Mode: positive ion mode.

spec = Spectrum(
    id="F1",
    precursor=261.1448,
    ms2={56.050: (146, "C3H6N+"), 56.965: 68, 69.071: (183, "C5H9+ (loss of C6H12N2O5)"), 84.045: (999, "C4H6NO+ (loss of C7H15NO4)"), 85.047: 20, 86.097: (923, "C5H12N+ (loss of C6H9NO5)"), 102.055: 21, 130.050: (88, "C5H8NO3+ (loss of C6H13NO2)"), 132.102: (118, "C6H14NO2+ (loss of C5H7NO3)"), 198.113: 39}
)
Tentatively 2-[[(4S)-4-amino-4-carboxybutanoyl]amino]hexanoic acid, CCCCC(NC(=O)CCC(N)C(=O)O)C(=O)O or a related isomer (C11H20N2O5, [M+H]+). Likely class: Carboxylic acids and derivatives. Confidence 0.51. It comes off at 5.3 min.
Candidates for C11H20N2O5 [M+H]+, with the chance of each: gamma-Glutamylleucine, CC(C)CC(NC(=O)CCC(N)C(=O)O)C(=O)O 30%; gamma-Glu-Ile, CCC(C)C(NC(=O)CCC(N)C(=O)O)C(=O)O 15%; 2-[[(4S)-4-amino-4-carboxybutanoyl]amino]hexanoic acid, CCCCC(NC(=O)CCC(N)C(=O)O)C(=O)O 8%; none of these 47%

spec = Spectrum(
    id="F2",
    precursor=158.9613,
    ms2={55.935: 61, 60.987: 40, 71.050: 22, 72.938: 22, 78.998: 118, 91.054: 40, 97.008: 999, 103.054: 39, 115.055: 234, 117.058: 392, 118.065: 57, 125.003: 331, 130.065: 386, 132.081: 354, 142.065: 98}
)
No confident match or formula. It comes off at 5.3 min.

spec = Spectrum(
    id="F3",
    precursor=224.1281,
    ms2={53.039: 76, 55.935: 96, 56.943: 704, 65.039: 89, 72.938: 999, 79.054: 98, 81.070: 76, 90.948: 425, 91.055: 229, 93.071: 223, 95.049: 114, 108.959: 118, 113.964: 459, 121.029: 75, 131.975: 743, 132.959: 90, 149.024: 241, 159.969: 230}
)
Ion formula C12H18NO3+; adduct and structure open. Some main peaks are unassigned, so the spectrum may be mixed. It comes off at 5.3 min.

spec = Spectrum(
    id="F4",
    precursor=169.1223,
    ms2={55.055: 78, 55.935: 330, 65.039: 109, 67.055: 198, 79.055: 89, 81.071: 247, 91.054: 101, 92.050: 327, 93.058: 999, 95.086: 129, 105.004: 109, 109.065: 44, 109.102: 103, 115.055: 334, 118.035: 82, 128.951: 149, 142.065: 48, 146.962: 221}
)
Likely formula C10H16O2 ([M+H]+, ion C10H17O2+). Some main peaks are unassigned, so the spectrum may be mixed. It comes off at 5.3 min.

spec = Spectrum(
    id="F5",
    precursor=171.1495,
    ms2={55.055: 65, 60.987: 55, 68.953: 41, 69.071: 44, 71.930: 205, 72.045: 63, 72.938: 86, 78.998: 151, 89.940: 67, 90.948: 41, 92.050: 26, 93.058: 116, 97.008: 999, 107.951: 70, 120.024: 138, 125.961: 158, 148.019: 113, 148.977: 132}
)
Ion formula probably C9H19N2O+. This spectrum alone may not be enough to confirm it. Some main peaks are unassigned, so the spectrum may be mixed. It comes off at 5.3 min.

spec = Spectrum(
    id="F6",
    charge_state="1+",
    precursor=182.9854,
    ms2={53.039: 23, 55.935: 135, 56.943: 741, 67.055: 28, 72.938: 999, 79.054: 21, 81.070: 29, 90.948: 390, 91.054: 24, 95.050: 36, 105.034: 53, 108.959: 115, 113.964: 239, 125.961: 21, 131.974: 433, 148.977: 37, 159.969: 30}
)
Likely inorganic or metal-containing ion. Confidence 0.80. It comes off at 5.3 min.

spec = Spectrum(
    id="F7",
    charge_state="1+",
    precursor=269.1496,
    ms2={55.055: (315, "C4H7+"), 55.057: 57, 57.070: (53, "C4H9+"), 59.050: (999, "C3H7O+"), 67.054: (234, "C5H7+"), 69.070: (84, "C5H9+"), 70.892: 45, 79.055: (63, "C6H7+ (loss of C7H14N2O4)"), 81.070: (125, "C6H9+ (loss of C7H12N2O4)"), 83.061: (89, "C4H7N2+ (loss of C9H14O4)"), 87.044: (48, "C4H7O2+ (loss of C9H14N2O2)"), 88.985: 48, 91.054: (68, "C7H7+ (loss of C6H14N2O4)"), 93.071: (54, "C7H9+ (loss of C6H12N2O4)"), 95.086: (115, "C7H11+ (loss of C6H10N2O4)"), 101.060: (566, "C5H9O2+ (loss of C8H12N2O2)"), 136.062: 57, 269.150: (89, "C13H21N2O4+ (precursor)")}
)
Ion formula probably C13H21N2O4+. This spectrum alone may not be enough to confirm it. Confidence 0.59. It comes off at 5.3 min.

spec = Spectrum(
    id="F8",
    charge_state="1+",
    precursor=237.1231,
    ms2={53.039: (49, "C4H5+ (loss of C8H12N2O3)"), 67.055: (106, "C5H7+ (loss of C7H10N2O3)"), 70.066: (235, "C4H8N+ (loss of C8H9NO3)"), 79.054: (128, "C6H7+ (loss of C6H10N2O3)"), 80.050: (103, "C5H6N+ (loss of C7H11NO3)"), 91.055: (279, "C7H7+ (loss of C5H10N2O3)"), 93.070: (149, "C7H9+ (loss of C5H8N2O3)"), 97.008: 68, 103.055: (409, "C8H7+ (loss of C4H10N2O3)"), 105.070: (128, "C8H9+ (loss of C4H8N2O3)"), 117.058: 96, 120.081: (999, "C8H10N+ (loss of C4H7NO3)"), 125.071: (112, "C6H9N2O+ (loss of C6H8O2)"), 130.065: (129, "C9H8N+ (loss of C3H9NO3)"), 132.081: (179, "C9H10N+ (loss of C3H7NO3)"), 146.061: (59, "C9H8NO+ (loss of C3H9NO2)"), 166.087: (50, "C9H12NO2+ (loss of C3H5NO)"), 178.159: 52}
)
Likely formula C12H16N2O3 ([M+H]+, ion C12H17N2O3+). Likely class: Carboxylic acids and derivatives. Confidence 0.82. It comes off at 5.3 min.

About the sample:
Instrument: Thermo-Fisher Q-Orbitrap MS/MS
Preparation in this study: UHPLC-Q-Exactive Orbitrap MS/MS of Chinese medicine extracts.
Project: B metadata-massive datasets upload-2021-11-1
